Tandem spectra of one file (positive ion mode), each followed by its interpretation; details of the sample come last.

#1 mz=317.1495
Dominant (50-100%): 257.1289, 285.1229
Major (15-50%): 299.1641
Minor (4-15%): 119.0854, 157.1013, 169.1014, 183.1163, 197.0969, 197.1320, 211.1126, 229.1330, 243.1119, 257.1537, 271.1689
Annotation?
Best ion formula, uncertain: C17H21N2O4+. Retention 423 s.
Peak formulas, by exact mass: 119.0854 = C9H11+ (C8H10N2O4 lost); 157.1013 = C12H13+ (C5H8N2O4 lost); 169.1014 = C13H13+ (C4H8N2O4 lost); 183.1163 = C14H15+ (C3H6N2O4 lost); 197.0969 = C14H13O+ (C3H8N2O3 lost); 197.1320 = C15H17+ (C2H4N2O4 lost); 211.1126 = C15H15O+ (C2H6N2O3 lost); 229.1330 = C14H17N2O+ (C3H4O3 lost); 243.1119 = C14H15N2O2+ (C3H6O2 lost); 257.1289 = C15H17N2O2+ (C2H4O2 lost); 285.1229 = C16H17N2O3+ (CH4O lost)

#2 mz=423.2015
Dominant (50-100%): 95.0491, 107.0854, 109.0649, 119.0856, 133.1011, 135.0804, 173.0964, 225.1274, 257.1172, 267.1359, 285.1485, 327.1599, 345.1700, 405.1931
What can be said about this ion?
Best ion formula, uncertain: C22H31O8+. Likely class: Prenol lipids. Retention 424 s.
Peak formulas, by exact mass: 95.0491 = C6H7O+; 107.0854 = C8H11+; 109.0649 = C7H9O+; 119.0856 = C9H11+; 135.0804 = C9H11O+; 173.0964 = C12H13O+; 225.1274 = C16H17O+ (C6H14O7 lost); 257.1172 = C16H17O3+ (C6H14O5 lost); 285.1485 = C18H21O3+ (C4H10O5 lost); 327.1599 = C20H23O4+ (C2H8O4 lost); 345.1700 = C20H25O5+ (C2H6O3 lost)

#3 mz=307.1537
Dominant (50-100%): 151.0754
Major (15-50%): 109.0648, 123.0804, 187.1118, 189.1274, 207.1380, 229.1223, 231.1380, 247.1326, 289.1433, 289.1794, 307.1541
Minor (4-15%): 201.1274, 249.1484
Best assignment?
Ion formula C17H23O5+; adduct and structure open. This scan alone may not settle the call. Retention 426 s.
Peak formulas, by exact mass: 109.0648 = C7H9O+ (C10H14O4 lost); 123.0804 = C8H11O+ (C9H12O4 lost); 151.0754 = C9H11O2+ (C8H12O3 lost); 187.1118 = C13H15O+ (C4H8O4 lost); 189.1274 = C13H17O+ (C4H6O4 lost); 201.1274 = C14H17O+ (C3H6O4 lost); 207.1380 = C13H19O2+ (C4H4O3 lost); 229.1223 = C15H17O2+ (C2H6O3 lost); 231.1380 = C15H19O2+ (C2H4O3 lost); 247.1326 = C15H19O3+ (C2H4O2 lost); 249.1484 = C15H21O3+ (C2H2O2 lost); 289.1433 = C17H21O4+ (H2O lost); 307.1541 = C17H23O5+ (precursor)

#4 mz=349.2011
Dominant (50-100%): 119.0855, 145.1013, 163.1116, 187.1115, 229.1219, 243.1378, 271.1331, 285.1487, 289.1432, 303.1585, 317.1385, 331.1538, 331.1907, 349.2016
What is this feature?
Likely formula C20H28O5 ([M+H]+, ion C20H29O5+). Retention 430 s.
Peak formulas, by exact mass: 119.0855 = C9H11+; 145.1013 = C11H13+; 163.1116 = C11H15O+ (C9H14O4 lost); 187.1115 = C13H15O+ (C7H14O4 lost); 229.1219 = C15H17O2+ (C5H12O3 lost); 243.1378 = C16H19O2+ (C4H10O3 lost); 271.1331 = C17H19O3+ (C3H10O2 lost); 285.1487 = C18H21O3+ (C2H8O2 lost); 289.1432 = C17H21O4+ (C3H8O lost); 303.1585 = C18H23O4+ (C2H6O lost); 331.1907 = C20H27O4+ (H2O lost); 349.2016 = C20H29O5+ (precursor)
Chance of each structure for C20H28O5 [M+H]+: 4% Tricholomalide A, C=C1COC2C3C(=O)CC(C(C)C)C3(C)CC3OC(=O)CC3(C)C12O; 4% CC(C)C12C=C3C(O)CC4C5(C)CCC(OC5=O)C4(C)C3(CC1)OO2; 4% Tricholomalide B, C=C(CO)C1(O)C=C2C(=O)CC(C(C)C)C2(C)CC2OC(=O)CC21C; 3% Tricholomalide C, C=C(CO)C12C=C3C(=O)CC(C(C)C)C3(C)CC(O)C1(C)CC(=O)O2; 85% not listed

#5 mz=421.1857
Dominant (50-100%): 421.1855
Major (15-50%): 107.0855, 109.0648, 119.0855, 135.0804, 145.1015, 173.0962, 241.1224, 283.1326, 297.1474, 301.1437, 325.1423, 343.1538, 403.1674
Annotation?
Best ion formula, uncertain: C22H29O8+. Retention 432 s.
Peak formulas, by exact mass: 107.0855 = C8H11+; 109.0648 = C7H9O+; 119.0855 = C9H11+; 135.0804 = C9H11O+; 145.1015 = C11H13+; 173.0962 = C12H13O+; 241.1224 = C16H17O2+ (C6H12O6 lost); 283.1326 = C18H19O3+ (C4H10O5 lost); 297.1474 = C19H21O3+ (C3H8O5 lost); 301.1437 = C18H21O4+ (C4H8O4 lost); 325.1423 = C20H21O4+ (C2H8O4 lost); 343.1538 = C20H23O5+ (C2H6O3 lost); 421.1855 = C22H29O8+ (precursor)

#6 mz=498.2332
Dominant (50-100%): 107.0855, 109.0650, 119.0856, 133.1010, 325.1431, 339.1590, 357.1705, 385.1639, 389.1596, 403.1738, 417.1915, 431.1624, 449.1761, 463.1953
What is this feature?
Best ion formula, uncertain: C24H36NO10+. Retention 435 s.
Peak formulas, by exact mass: 107.0855 = C8H11+; 109.0650 = C7H9O+; 119.0856 = C9H11+; 339.1590 = C21H23O4+ (C3H13NO6 lost); 357.1705 = C21H25O5+ (C3H11NO5 lost); 385.1639 = C22H25O6+ (C2H11NO4 lost); 389.1596 = C21H25O7+ (C3H11NO3 lost); 403.1738 = C22H27O7+ (C2H9NO3 lost); 417.1915 = C23H29O7+ (CH7NO3 lost); 463.1953 = C24H31O9+ (H2O + NH3 lost)

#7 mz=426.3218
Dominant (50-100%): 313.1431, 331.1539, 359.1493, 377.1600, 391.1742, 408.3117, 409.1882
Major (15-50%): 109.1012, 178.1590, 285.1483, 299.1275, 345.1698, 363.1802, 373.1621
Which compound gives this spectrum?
Best ion formula, uncertain: C24H44NO5+. This scan alone may not settle the call. Much of the strong signal is not assigned to this ion. Retention 436 s.

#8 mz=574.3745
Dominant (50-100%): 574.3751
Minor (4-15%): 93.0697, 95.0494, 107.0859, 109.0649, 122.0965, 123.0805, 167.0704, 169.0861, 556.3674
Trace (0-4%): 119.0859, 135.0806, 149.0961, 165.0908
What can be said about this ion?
Best ion formula, uncertain: C33H52NO7+. Retention 436 s.
Peak formulas, by exact mass: 93.0697 = C7H9+; 95.0494 = C6H7O+; 107.0859 = C8H11+; 109.0649 = C7H9O+; 119.0859 = C9H11+; 122.0965 = C8H12N+; 123.0805 = C8H11O+; 135.0806 = C9H11O+; 149.0961 = C10H13O+; 165.0908 = C10H13O2+; 167.0704 = C9H11O3+; 169.0861 = C9H13O3+; 574.3751 = C33H52NO7+ (precursor)

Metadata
Source given for the study: environmental samples
MS platform: Q Exactive
Study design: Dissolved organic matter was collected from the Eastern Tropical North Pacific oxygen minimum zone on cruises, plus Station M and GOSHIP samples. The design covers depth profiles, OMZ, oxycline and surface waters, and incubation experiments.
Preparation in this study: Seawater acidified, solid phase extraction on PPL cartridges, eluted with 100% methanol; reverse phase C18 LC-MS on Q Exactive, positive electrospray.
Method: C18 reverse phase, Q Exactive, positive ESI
Extract: solid phase extraction (PPL), methanol
Material: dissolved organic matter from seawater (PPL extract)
Project: Lab ETNP 2017 and 2018
Accession: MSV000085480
